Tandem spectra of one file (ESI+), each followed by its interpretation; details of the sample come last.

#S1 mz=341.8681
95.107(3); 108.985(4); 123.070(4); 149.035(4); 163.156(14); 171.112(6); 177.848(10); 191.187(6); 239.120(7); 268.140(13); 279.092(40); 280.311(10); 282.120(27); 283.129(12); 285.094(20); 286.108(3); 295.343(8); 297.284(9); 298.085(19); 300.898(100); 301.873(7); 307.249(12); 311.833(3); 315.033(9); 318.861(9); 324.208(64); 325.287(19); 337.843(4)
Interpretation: Reads as inorganic or metal-containing ion. This scan alone may not settle the call. It comes off at 0.8 min.

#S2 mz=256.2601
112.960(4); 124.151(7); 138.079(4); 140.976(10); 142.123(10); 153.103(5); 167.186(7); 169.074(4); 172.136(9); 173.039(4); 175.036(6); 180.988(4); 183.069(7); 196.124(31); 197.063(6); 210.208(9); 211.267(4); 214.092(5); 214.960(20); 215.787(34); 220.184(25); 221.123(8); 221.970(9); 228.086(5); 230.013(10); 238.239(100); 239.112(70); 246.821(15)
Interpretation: Not annotated. It comes off at 0.5 min.

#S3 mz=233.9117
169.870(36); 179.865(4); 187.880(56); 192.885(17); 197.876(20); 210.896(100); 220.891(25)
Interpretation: Reads as inorganic or metal-containing ion. It comes off at 0.4 min.

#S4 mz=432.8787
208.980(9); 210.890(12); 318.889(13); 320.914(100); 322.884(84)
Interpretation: Reads as inorganic or metal-containing ion. It comes off at 0.1 min.

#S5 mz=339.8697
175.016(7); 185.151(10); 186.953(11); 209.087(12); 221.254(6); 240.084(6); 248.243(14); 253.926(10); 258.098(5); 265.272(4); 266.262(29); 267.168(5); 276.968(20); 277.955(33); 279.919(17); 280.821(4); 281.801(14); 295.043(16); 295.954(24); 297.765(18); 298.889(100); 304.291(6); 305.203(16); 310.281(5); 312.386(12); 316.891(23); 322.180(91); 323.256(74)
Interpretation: Reads as inorganic or metal-containing ion. This scan alone may not settle the call. It comes off at 0.9 min.

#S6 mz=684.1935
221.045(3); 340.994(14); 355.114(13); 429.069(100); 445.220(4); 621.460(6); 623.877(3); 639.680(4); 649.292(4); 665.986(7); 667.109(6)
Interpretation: Reads as siloxane background ion. This scan alone may not settle the call. It comes off at 0.7 min.

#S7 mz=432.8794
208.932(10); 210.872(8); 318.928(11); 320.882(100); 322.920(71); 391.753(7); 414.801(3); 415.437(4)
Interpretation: Reads as inorganic or metal-containing ion. It comes off at 1.1 min.

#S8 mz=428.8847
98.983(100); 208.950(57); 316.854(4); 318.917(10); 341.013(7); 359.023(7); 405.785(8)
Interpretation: Reads as inorganic or metal-containing ion. It comes off at 0.1 min.

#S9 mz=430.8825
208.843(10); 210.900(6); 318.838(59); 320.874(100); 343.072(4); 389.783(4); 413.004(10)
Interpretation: Reads as inorganic or metal-containing ion. It comes off at 1.1 min.

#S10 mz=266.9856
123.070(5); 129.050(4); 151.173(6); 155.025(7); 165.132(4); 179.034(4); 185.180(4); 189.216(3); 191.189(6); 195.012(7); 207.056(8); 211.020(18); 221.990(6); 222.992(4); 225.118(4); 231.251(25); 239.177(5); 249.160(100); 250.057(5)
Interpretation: Reads as inorganic or metal-containing ion. This scan alone may not settle the call. It comes off at 0.1 min.

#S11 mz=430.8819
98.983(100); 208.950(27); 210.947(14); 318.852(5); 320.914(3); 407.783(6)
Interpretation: Reads as inorganic or metal-containing ion. It comes off at 0.0 min.

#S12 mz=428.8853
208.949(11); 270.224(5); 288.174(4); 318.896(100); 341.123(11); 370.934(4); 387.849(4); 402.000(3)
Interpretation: Reads as inorganic or metal-containing ion. This scan alone may not settle the call. It comes off at 1.1 min.

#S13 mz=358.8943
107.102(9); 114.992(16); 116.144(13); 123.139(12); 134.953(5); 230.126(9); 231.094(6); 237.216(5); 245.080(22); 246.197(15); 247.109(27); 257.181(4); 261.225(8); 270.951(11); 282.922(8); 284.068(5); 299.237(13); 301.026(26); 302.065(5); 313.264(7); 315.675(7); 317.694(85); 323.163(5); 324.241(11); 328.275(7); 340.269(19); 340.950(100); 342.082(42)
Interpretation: Reads as inorganic or metal-containing ion. This scan alone may not settle the call. It comes off at 0.7 min.

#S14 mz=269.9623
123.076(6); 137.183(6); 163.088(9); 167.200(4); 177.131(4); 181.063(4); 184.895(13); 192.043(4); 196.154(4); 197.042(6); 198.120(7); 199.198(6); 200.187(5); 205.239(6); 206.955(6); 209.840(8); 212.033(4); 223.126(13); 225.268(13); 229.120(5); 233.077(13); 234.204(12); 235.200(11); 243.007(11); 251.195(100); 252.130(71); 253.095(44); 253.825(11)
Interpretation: Reads as inorganic or metal-containing ion. This scan alone may not settle the call. It comes off at 0.2 min.

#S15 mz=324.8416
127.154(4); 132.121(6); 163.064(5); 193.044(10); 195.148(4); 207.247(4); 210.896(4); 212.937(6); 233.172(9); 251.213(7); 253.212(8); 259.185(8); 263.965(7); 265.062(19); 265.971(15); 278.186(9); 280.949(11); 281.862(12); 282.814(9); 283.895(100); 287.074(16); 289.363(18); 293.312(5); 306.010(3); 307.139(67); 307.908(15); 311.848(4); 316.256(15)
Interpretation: Reads as inorganic or metal-containing ion. This scan alone may not settle the call. It comes off at 0.3 min.

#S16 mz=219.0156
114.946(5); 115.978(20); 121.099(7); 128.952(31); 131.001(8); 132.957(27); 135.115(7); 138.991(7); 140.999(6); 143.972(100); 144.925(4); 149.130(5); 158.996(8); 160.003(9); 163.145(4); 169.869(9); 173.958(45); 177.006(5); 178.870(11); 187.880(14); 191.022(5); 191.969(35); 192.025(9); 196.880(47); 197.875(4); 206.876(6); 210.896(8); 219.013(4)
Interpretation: Reads as inorganic or metal-containing ion. It comes off at 0.1 min.

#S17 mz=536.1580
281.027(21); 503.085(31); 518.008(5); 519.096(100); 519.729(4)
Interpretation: Reads as siloxane background ion. This scan alone may not settle the call. It comes off at 0.6 min.

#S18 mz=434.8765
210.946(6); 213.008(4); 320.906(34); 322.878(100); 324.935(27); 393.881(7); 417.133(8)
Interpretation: Reads as inorganic or metal-containing ion. It comes off at 0.7 min.

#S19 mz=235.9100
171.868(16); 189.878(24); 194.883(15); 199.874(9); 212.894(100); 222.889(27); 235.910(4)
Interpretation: Reads as inorganic or metal-containing ion. It comes off at 0.4 min.

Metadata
Organism: Homo sapiens
MS platform: LTQ Orbitrap Velos
Preparation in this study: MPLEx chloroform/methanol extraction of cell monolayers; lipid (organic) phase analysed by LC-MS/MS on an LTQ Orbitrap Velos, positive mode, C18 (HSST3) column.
Time: 0 h
Method: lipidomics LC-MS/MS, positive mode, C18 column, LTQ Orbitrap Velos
Strain: Calu-3
Material: cultured lung cells, lipid extract
Treatment: mock infection
Extract: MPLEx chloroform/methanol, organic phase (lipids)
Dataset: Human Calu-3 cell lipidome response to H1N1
Tags: omics, lipidomics, H7N9
